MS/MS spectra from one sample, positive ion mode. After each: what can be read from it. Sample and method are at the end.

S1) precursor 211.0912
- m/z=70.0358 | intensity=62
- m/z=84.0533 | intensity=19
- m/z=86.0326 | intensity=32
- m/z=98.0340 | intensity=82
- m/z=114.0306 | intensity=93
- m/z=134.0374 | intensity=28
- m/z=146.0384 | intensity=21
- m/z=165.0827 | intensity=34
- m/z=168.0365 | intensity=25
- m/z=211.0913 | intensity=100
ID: No formula scored well. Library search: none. Observed at 0.5 min.

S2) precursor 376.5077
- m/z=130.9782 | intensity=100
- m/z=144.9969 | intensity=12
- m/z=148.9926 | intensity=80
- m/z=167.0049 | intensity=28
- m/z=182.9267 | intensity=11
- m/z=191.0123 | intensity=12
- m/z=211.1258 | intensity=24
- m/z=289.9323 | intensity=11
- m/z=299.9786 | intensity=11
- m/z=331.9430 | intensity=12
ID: Likely inorganic or metal-containing ion. A better scan would help confirm this. Observed at 0.1 min.

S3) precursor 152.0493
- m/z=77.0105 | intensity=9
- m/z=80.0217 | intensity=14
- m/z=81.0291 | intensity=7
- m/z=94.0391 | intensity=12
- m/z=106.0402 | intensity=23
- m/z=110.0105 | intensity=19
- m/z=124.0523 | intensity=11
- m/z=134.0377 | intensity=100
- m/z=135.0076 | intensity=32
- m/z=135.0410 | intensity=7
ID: Precursor loses H2O to 134.0377. No formula scored well. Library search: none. Observed at 0.3 min.

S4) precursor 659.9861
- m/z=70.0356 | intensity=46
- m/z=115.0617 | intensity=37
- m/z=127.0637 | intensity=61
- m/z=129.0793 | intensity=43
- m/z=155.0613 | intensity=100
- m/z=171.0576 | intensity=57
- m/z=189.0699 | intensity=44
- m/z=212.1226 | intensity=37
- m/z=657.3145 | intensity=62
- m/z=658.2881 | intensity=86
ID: No formula scored well. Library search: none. Observed at 0.2 min.

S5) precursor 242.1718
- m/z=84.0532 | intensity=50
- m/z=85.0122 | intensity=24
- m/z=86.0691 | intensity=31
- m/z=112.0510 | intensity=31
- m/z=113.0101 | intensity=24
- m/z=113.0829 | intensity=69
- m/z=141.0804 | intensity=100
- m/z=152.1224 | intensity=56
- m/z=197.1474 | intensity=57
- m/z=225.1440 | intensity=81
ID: Precursor loses NH3 to 225.1440. No formula scored well. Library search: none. Observed at 0.5 min.

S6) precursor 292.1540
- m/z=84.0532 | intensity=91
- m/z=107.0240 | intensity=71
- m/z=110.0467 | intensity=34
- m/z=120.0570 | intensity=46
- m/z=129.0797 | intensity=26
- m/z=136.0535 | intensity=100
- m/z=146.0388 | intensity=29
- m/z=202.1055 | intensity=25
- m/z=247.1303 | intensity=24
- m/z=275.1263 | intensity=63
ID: Precursor loses NH3 to 275.1263. No formula scored well. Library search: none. Observed at 0.4 min.

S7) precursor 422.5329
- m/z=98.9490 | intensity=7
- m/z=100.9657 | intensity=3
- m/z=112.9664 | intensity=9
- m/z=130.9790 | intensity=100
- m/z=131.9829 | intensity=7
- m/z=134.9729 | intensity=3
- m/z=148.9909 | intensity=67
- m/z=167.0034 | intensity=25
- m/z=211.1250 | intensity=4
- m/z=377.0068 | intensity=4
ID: Likely inorganic or metal-containing ion. Observed at 0.1 min.

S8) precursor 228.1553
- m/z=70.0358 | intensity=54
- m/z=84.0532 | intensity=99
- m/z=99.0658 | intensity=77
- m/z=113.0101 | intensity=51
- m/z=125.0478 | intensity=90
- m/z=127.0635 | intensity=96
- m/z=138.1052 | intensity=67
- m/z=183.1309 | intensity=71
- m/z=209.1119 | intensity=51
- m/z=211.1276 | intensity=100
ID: Precursor loses NH3 to 211.1276. No formula scored well. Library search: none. Observed at 0.4 min.

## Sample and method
Organism or sample type: Staphylococcus sp.
Mass spectrometer: impact HD
Setting: human skin isolate
Medium: TSB
Extract: SPE HLB, 100% MeOH elution
Material: culture extract of skin isolate
Title: Human Skin Microbiome Isolates
Accession: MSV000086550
